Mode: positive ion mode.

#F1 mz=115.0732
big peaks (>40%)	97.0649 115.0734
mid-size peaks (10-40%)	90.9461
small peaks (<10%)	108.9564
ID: Tentative composition C6H11O2+. Retention 2.0 min.
Peak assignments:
- 97.0649 = C6H9O+
- 115.0734 = precursor

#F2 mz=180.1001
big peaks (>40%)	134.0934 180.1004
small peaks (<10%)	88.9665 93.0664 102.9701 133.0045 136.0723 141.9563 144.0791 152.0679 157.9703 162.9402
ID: Ion formula C10H14NO2+; adduct and structure open. This scan alone may not settle the call. Retention 1.2 min.

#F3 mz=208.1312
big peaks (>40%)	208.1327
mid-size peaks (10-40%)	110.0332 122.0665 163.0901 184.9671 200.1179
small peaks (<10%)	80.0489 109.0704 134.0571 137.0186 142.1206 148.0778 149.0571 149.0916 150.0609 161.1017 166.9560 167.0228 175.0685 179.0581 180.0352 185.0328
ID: Tentative composition C12H18NO2+. This scan alone may not settle the call. Retention 2.1 min.

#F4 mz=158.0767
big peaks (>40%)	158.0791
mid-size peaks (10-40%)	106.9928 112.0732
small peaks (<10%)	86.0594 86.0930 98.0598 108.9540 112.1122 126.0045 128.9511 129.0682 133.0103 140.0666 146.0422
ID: Unknown. Retention 1.4 min.

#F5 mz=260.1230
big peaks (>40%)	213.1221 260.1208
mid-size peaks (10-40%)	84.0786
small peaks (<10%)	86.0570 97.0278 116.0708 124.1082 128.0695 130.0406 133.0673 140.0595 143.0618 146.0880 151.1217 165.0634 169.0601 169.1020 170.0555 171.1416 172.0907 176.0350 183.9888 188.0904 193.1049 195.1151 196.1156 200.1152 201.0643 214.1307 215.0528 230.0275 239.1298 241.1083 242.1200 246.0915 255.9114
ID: Tentative composition C10H18N3O5+. Another ion of the same compound would help confirm this. Retention 0.5 min.

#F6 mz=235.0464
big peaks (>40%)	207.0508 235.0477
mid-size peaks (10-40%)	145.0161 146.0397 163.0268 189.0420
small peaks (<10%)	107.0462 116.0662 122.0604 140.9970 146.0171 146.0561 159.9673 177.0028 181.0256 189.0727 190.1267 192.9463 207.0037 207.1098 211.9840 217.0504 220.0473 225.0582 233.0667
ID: Reads as metal adduct ion. This scan alone may not settle the call. Retention 0.9 min.

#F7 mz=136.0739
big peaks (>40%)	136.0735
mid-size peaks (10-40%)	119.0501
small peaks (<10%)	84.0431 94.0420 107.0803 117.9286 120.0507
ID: Ion formula C8H10NO+; adduct and structure open. This scan alone may not settle the call. Retention 0.5 min.

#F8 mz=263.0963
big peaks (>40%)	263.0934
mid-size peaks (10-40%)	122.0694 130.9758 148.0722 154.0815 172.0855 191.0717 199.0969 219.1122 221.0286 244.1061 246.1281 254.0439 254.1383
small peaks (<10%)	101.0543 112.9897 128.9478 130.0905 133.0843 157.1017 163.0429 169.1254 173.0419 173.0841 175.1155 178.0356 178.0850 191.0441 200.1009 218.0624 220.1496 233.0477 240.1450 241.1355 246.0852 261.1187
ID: Tentative composition C12H15N4OS+. This scan alone may not settle the call. Retention 2.0 min.

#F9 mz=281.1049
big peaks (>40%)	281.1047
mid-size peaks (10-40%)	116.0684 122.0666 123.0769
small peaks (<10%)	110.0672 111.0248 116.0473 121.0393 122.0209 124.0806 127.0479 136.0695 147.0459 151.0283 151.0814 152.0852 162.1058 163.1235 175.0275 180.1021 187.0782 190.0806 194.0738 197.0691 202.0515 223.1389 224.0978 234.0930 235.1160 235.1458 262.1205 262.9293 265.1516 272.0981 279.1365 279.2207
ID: Tentative composition C12H17N4O2S+. This scan alone may not settle the call. Retention 2.1 min.
Peak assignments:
- 111.0248 = C6H7S+
- 116.0473 = C8H6N+
- 116.0684 = C5H10NO2+
- 121.0393 = C6H5N2O+
- 127.0479 = C5H7N2O2+
- 147.0459 = C6H11O2S+
- 175.0275 = C4H7N4O2S+
- 187.0782 = C9H15O2S+
- 194.0738 = C9H12N3S+
- 197.0691 = C12H9N2O+
- 235.1160 = C11H15N4O2+
- 281.1047 = precursor
Structure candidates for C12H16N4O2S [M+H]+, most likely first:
- Cc1ncc(Cn2c(C)c(CCO)sc2=O)c(N)n1 0.24
- other 0.76

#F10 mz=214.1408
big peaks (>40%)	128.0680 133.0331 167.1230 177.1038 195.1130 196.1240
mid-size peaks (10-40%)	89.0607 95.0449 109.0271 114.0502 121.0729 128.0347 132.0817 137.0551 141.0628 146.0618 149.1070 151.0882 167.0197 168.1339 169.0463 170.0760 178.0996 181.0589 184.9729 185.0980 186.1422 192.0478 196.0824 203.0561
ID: Tentative composition C11H20NO3+. This scan alone may not settle the call. Retention 2.0 min.

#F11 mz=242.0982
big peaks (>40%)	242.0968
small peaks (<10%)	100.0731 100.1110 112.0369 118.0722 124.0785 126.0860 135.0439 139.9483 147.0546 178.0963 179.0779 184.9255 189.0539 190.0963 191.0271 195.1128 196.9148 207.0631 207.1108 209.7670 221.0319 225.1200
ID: Ion formula C9H17NNaO5+; adduct and structure open. Another ion of the same compound would help confirm this. Retention 1.9 min.

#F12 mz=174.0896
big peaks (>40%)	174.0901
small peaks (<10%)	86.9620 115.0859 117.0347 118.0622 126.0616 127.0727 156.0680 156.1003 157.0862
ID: Tentative composition C11H12NO+. This scan alone may not settle the call. Retention 2.0 min.

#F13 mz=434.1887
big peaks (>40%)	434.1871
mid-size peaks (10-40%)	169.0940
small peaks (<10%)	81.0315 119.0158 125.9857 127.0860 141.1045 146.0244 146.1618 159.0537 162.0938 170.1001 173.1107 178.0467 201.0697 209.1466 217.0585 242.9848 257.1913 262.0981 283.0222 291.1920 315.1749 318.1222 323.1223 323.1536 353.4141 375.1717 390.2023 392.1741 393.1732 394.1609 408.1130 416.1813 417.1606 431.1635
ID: Neutral losses: NH3 to 417.1606, C2H2O to 392.1741. Retention 1.8 min.

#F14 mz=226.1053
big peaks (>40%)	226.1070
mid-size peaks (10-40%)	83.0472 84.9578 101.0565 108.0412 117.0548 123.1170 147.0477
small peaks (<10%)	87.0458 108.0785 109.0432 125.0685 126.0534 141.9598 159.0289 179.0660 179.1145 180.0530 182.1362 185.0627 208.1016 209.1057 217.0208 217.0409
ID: Tentative composition C11H16NO4+. This scan alone may not settle the call. Retention 0.8 min.

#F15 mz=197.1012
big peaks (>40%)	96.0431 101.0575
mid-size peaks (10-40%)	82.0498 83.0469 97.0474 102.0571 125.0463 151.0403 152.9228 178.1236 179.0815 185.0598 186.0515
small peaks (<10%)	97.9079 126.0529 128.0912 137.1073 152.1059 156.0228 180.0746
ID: Ranked ion formulas (unconfirmed): C8H13N4O2+, score 0.75. The first would be C8H12N4O2 as [M+H]+. Assuming C8H13N4O2+: main product ions: 180.0746 C8H10N3O2+, 126.0529 C6H8NO2+, 96.0431 C5H6NO+. Retention 0.8 min.

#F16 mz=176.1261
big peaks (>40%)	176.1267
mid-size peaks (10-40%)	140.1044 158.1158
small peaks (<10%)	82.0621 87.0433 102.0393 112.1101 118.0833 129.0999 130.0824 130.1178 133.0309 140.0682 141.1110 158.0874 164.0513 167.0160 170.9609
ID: Ion C8H18NO3+, likely [M+H]+ of C8H17NO3; structure open. Retention 0.5 min.
Peak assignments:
- 87.0433 = C4H7O2+
- 112.1101 = C7H14N+
- 140.1044 = C8H14NO+
- 158.1158 = C8H16NO2+
- 176.1267 = precursor

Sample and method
Source: Homo sapiens
Mass spectrometer: maXis impact HD
This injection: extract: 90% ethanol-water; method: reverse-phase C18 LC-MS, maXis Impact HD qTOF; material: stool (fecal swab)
Project: American Gut Phase 1 - Metabolomics
Tags: human, stool, fecal, metabolome
